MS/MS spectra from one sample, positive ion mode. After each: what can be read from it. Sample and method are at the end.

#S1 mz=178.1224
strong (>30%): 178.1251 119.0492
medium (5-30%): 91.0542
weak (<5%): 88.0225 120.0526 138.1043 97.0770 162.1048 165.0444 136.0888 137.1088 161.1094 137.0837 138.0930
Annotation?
Mass differences fit C3H9N to 119.0492. Tentative formulas, best first: C11H16NO+ (score 0.64, explains 56%). Top candidate: [M+H]+ of C11H15NO. If C11H16NO+: main product ions: 119.0492 C8H7O+, 91.0542 C7H7+. Eluted at 404 s.

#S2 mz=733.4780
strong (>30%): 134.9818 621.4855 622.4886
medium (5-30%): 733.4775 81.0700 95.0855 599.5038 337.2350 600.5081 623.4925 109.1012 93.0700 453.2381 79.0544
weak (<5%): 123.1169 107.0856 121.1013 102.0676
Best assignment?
[M+Na]+ of C40H71O8P; a weak lead is CCCCCC=CCC=CCCCCCCCC(=O)OCC(COP(=O)(O)OC)OC(=O)CCCCCCCC=CCC=CCCCCC or something close to it. This scan alone may not settle the call. Eluted at 413 s.
Peaks: 79.0544 C6H7+; 81.0700 C6H9+; 93.0700 C7H9+; 95.0855 C7H11+; 107.0856 C8H11+; 109.1012 C8H13+; 123.1169 C9H15+; 134.9818 CH5NaO4P+; 337.2350 C18H34NaO4+; 733.4775 precursor
Chance of each structure for C40H71O8P [M+Na]+: CCCCCC=CCC=CCCCCCCCC(=O)OCC(COP(=O)(O)OC)OC(=O)CCCCCCCC=CCC=CCCCCC, p=0.58; CCC=CCC=CCC=CCCCCCCCCCC(=O)OC(COC(=O)CCCCCCCC=CCCCCCC)COP(=O)(O)OC, p=0.03; not listed, p=0.39

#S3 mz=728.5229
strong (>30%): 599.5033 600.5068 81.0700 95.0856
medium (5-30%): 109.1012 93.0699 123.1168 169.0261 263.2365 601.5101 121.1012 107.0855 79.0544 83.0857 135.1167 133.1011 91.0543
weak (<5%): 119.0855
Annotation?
[M+NH4]+ of C40H71O8P; probably CCCCCC=CCC=CCCCCCCCC(=O)OCC(COP(=O)(O)OC)OC(=O)CCCCCCCC=CCC=CCCCCC or a near isomer. Eluted at 414 s.
Peaks: 79.0544 C6H7+; 81.0700 C6H9+; 83.0857 C6H11+; 91.0543 C7H7+; 93.0699 C7H9+; 95.0856 C7H11+; 107.0855 C8H11+; 109.1012 C8H13+; 119.0855 C9H11+; 121.1012 C9H13+; 123.1168 C9H15+; 133.1011 C10H13+; 135.1167 C10H15+; 169.0261 C4H10O5P+; 263.2365 C18H31O+; 599.5033 C39H67O4+
Chance of each structure for C40H71O8P [M+NH4]+: CCCCCC=CCC=CCCCCCCCC(=O)OCC(COP(=O)(O)OC)OC(=O)CCCCCCCC=CCC=CCCCCC, p=0.72; CCC=CCC=CCC=CCCCCCCCCCC(=O)OC(COC(=O)CCCCCCCC=CCCCCCC)COP(=O)(O)OC, p=0.03; not listed, p=0.25

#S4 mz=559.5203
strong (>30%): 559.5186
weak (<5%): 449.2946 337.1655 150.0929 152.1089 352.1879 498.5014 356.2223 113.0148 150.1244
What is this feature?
Best ion formula, uncertain: C36H67N2O2+. This scan alone may not settle the call. Eluted at 413 s.

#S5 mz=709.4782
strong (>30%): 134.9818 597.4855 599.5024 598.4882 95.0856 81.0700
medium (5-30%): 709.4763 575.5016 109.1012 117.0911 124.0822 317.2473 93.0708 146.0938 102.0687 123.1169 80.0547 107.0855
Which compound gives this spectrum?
[M+Na]+ of C38H71O8P; a weak lead is CCCCCC=CCC=CCCCCCCCCCC(=O)OC(COC(=O)CCCCCCCCCCCCC)COP(=O)(O)OC or something close to it. Likely class: Glycerophospholipids. Eluted at 403 s.
Peaks: 81.0700 C6H9+; 93.0708 C7H9+; 95.0856 C7H11+; 107.0855 C8H11+; 109.1012 C8H13+; 117.0911 C6H13O2+; 123.1169 C9H15+; 134.9818 CH5NaO4P+; 317.2473 C21H33O2+; 599.5024 C37H68NaO4+; 709.4763 precursor
Chance of each structure for C38H71O8P [M+Na]+: CCCCCC=CCC=CCCCCCCCC(=O)OC(COC(=O)CCCCCCCCCCCCCCC)COP(=O)(O)OC, p=0.21; CCCC=CCC=CCCCCCCCC(=O)OC(COC(=O)CCCCCCCCCCCCCCCCC)COP(=O)(O)OC, p=0.04; CCCCCC=CCC=CCCCCCCCCCC(=O)OC(COC(=O)CCCCCCCCCCCCC)COP(=O)(O)OC, p=0.03; CCCCCCC=CCC=CCCCCCCCC(=O)OC(COC(=O)CCCCCCCCCCCCCC)COP(=O)(O)OC, p=0.03; not listed, p=0.69

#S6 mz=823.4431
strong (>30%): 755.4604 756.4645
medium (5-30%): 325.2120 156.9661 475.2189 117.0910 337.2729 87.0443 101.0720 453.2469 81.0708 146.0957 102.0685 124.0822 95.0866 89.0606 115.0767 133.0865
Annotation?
Small ions: 146.0957 C10H12N+, 133.0865 C6H13O3+, 89.0606 C4H9O2+, 87.0443 C4H7O2+, 81.0708 C6H9+. Eluted at 404 s.

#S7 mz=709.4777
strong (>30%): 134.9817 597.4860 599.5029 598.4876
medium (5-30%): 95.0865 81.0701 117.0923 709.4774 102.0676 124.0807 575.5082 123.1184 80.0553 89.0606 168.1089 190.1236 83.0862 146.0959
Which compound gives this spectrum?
[M+Na]+ of C38H71O8P; a weak lead is CCCCCC=CCC=CCCCCCCCCCC(=O)OC(COC(=O)CCCCCCCCCCCCC)COP(=O)(O)OC or something close to it. Likely class: Glycerophospholipids. Eluted at 410 s.
Peaks: 81.0701 C6H9+; 83.0862 C6H11+; 95.0865 C7H11+; 134.9817 CH5NaO4P+; 599.5029 C37H68NaO4+; 709.4774 precursor
Chance of each structure for C38H71O8P [M+Na]+: CCCCCC=CCC=CCCCCCCCC(=O)OC(COC(=O)CCCCCCCCCCCCCCC)COP(=O)(O)OC, p=0.21; CCCC=CCC=CCCCCCCCC(=O)OC(COC(=O)CCCCCCCCCCCCCCCCC)COP(=O)(O)OC, p=0.04; CCCCCC=CCC=CCCCCCCCCCC(=O)OC(COC(=O)CCCCCCCCCCCCC)COP(=O)(O)OC, p=0.03; CCCCCCC=CCC=CCCCCCCCC(=O)OC(COC(=O)CCCCCCCCCCCCCC)COP(=O)(O)OC, p=0.03; not listed, p=0.69

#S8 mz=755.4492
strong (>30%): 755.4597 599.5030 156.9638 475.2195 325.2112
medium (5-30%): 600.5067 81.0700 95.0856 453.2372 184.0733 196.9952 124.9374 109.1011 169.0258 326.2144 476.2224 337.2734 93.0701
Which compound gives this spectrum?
Small ions: 109.1011 C8H13+, 95.0856 C7H11+, 93.0701 C7H9+, 81.0700 C6H9+. Eluted at 413 s.

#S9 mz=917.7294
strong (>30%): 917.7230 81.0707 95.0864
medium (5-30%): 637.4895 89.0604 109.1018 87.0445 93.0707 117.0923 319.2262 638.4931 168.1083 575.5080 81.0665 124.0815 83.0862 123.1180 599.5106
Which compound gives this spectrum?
Small ions: 109.1018 C8H13+, 95.0864 C7H11+, 93.0707 C7H9+, 89.0604 C4H9O2+, 87.0445 C4H7O2+, 83.0862 C6H11+, 81.0707 C6H9+. Often a marker: 89.0604 (polyethylene glycol unit); isomers are possible. Eluted at 404 s.

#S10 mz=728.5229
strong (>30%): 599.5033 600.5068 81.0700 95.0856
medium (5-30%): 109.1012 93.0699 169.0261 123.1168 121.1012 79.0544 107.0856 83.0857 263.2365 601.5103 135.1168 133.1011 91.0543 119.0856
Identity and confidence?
Best ion formula, uncertain: C40H75NO8P+. Eluted at 408 s.
Peaks: 79.0544 C6H7+; 81.0700 C6H9+; 83.0857 C6H11+; 91.0543 C7H7+; 93.0699 C7H9+; 95.0856 C7H11+; 107.0856 C8H11+; 109.1012 C8H13+; 119.0856 C9H11+; 121.1012 C9H13+; 123.1168 C9H15+; 133.1011 C10H13+; 135.1168 C10H15+; 169.0261 C4H10O5P+; 263.2365 C18H31O+; 599.5033 C39H67O4+

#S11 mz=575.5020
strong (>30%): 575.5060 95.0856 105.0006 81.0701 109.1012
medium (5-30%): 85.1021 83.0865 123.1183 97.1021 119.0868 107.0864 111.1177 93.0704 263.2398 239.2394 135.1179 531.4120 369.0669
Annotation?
Small ions: 111.1177 C8H15+, 109.1012 C8H13+, 107.0864 C8H11+, 95.0856 C7H11+, 93.0704 C7H9+, 85.1021 C6H13+, 81.0701 C6H9+. Eluted at 404 s.

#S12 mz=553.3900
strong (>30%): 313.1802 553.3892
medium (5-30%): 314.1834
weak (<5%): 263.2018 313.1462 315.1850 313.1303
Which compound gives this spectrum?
C30H58NaO5S+; most likely C30H58O5S as [M+Na]+. No structure assigned. Eluted at 402 s.
Peaks: 263.2018 C17H27O2+; 313.1462 C14H26NaO4S+; 313.1802 C15H30NaO3S+; 553.3892 precursor
Chance of each structure for C30H58O5S [M+Na]+: Didodecyl 3,3'-sulphinylbispropionate, CCCCCCCCCCCCOC(=O)CC[S+]([O-])CCC(=O)OCCCCCCCCCCCC, p=0.37; not listed, p=0.63

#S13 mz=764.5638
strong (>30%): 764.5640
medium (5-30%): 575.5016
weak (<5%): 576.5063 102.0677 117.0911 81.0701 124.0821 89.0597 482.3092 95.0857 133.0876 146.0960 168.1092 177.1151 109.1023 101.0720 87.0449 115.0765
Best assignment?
Likely the lipid HexCer 36:2;O3 (C42H79NO9, [M+Na]+). This scan alone may not settle the call. Eluted at 413 s.
Peaks: 81.0701 C6H9+; 87.0449 C4H7O2+; 95.0857 C7H11+; 117.0911 C6H13O2+; 146.0960 C10H12N+; 177.1151 C11H15NO+•; 764.5640 precursor

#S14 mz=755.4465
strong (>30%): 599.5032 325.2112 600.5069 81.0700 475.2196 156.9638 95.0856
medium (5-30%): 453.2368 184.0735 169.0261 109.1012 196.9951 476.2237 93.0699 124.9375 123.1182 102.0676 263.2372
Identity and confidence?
Small ions: 109.1012 C8H13+, 95.0856 C7H11+, 93.0699 C7H9+, 81.0700 C6H9+. Eluted at 406 s.

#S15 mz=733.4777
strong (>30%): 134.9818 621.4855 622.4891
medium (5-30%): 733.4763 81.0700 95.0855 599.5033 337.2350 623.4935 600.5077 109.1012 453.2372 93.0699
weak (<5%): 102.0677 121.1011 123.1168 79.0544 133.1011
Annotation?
[M+Na]+ of C40H71O8P; a weak lead is CCCCCC=CCC=CCCCCCCCC(=O)OCC(COP(=O)(O)OC)OC(=O)CCCCCCCC=CCC=CCCCCC or something close to it. This scan alone may not settle the call. Eluted at 407 s.
Peaks: 81.0700 C6H9+; 93.0699 C7H9+; 95.0855 C7H11+; 109.1012 C8H13+; 121.1011 C9H13+; 134.9818 CH5NaO4P+; 337.2350 C18H34NaO4+; 453.2372 C22H39NaO6P+; 733.4763 precursor
Chance of each structure for C40H71O8P [M+Na]+: CCCCCC=CCC=CCCCCCCCC(=O)OCC(COP(=O)(O)OC)OC(=O)CCCCCCCC=CCC=CCCCCC, p=0.58; CCC=CCC=CCC=CCCCCCCCCCC(=O)OC(COC(=O)CCCCCCCC=CCCCCCC)COP(=O)(O)OC, p=0.03; not listed, p=0.39

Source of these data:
Organism or sample type: Zea mays with Bacillus subtilis
Mass spectrometer: Q-Exactive
Preparation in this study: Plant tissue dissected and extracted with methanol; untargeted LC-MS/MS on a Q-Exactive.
Treatment: Bacillus subtilis inoculation
Extract: methanol
Material: corn plant tissue
Data set: Corn-Bacillus Interaction V
